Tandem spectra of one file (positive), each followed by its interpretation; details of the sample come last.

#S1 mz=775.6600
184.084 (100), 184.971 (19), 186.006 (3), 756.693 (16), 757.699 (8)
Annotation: A weak lead: PE-Cer 42:1;O2, C44H89N2O6P, [M+H]+. What was isolated is the M+2 isotope of that ion. Elutes at 22.7 min.

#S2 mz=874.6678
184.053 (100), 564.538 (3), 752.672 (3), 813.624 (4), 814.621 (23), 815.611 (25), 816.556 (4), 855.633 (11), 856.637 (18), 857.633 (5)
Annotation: Likely formula C52H92NO7P ([M+H]+, ion C52H93NO7P+). A better scan would help confirm this. Elutes at 22.7 min.
Peak assignments: 814.621 C50H87O6P+•; 856.637 C52H89O7P+•

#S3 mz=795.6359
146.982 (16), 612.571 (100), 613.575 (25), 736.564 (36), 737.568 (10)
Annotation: Likely formula C44H89N2O6P ([M+Na]+, ion C44H89N2NaO6P+). Class: Sphingolipids. Elutes at 22.7 min.
Peak assignments: 146.982 C2H5NaO4P+; 736.564 C41H80NNaO6P+ (loss of C3H9N)

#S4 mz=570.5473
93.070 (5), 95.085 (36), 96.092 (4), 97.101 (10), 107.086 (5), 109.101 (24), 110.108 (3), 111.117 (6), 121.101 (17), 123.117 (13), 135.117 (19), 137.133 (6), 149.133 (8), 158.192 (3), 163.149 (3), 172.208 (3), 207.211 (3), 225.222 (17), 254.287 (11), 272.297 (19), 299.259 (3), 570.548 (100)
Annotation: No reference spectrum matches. Ranked ion formulas (unconfirmed): C35H72NO4+ (76% of fragment height). Low-mass fragments fit 163.149 C12H19+, 149.133 C11H17+, 137.133 C10H17+, 135.117 C10H15+, 123.117 C9H15+, 121.101 C9H13+, 111.117 C8H15+, 109.101 C8H13+, 107.086 C8H11+, 97.101 C7H13+, 95.085 C7H11+, 93.070 C7H9+. Elutes at 22.7 min.

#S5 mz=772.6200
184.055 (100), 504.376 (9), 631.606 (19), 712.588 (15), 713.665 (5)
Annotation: Best ion formula, uncertain: C44H87NO7P+. A better scan would help confirm this. Some main peaks are unassigned, so the spectrum may be mixed. Elutes at 22.7 min.

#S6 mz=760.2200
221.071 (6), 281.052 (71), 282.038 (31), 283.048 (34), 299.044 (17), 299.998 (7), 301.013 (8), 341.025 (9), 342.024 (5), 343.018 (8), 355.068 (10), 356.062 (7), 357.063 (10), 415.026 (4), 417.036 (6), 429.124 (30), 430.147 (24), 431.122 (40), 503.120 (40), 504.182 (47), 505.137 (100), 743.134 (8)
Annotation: Reads as siloxane background ion. A better scan would help confirm this. Elutes at 22.7 min.

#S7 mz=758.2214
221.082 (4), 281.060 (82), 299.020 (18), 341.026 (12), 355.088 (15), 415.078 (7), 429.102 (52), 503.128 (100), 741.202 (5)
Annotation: Reads as siloxane background ion. A better scan would help confirm this. Elutes at 22.9 min.

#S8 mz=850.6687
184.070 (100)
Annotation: Best ion formula, uncertain: C50H93NO7P+. Elutes at 22.9 min.

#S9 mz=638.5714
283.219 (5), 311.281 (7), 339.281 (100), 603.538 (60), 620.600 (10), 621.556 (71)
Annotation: Best ion formula, uncertain: C39H76NO5+. A better scan would help confirm this. Some main peaks are unassigned, so the spectrum may be mixed. Elutes at 23.4 min.

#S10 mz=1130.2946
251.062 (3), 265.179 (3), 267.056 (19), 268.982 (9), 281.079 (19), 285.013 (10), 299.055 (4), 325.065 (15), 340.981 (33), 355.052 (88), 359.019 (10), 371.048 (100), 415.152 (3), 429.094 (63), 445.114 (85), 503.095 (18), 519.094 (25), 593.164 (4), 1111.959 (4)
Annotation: Reads as siloxane background ion. A better scan would help confirm this. Elutes at 23.5 min.

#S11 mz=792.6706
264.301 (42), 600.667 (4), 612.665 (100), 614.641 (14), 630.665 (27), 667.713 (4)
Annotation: The ion is C48H90NO7+. A better scan would help confirm this. Elutes at 23.5 min.

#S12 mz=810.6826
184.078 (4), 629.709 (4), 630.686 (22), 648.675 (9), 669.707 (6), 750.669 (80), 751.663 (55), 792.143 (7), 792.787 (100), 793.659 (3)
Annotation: Best ion formula, uncertain: C48H92NO8+. A better scan would help confirm this. Elutes at 23.5 min.

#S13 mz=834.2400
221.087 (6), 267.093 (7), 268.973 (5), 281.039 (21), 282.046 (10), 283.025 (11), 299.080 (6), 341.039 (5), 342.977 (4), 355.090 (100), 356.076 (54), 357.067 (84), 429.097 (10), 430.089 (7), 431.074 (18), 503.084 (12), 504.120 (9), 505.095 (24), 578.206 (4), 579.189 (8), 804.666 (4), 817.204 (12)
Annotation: Reads as siloxane background ion. A better scan would help confirm this. Elutes at 23.5 min.

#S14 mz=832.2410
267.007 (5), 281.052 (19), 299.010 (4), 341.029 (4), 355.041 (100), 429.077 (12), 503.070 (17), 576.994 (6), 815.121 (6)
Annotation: Reads as siloxane background ion. A better scan would help confirm this. Elutes at 23.6 min.

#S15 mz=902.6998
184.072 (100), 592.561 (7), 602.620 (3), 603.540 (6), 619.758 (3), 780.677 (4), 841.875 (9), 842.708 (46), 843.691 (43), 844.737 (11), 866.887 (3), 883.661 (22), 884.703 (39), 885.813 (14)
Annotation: Best ion formula, uncertain: C54H97NO7P+. Elutes at 23.7 min.

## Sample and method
MS platform: LTQ Velos ETD
Preparation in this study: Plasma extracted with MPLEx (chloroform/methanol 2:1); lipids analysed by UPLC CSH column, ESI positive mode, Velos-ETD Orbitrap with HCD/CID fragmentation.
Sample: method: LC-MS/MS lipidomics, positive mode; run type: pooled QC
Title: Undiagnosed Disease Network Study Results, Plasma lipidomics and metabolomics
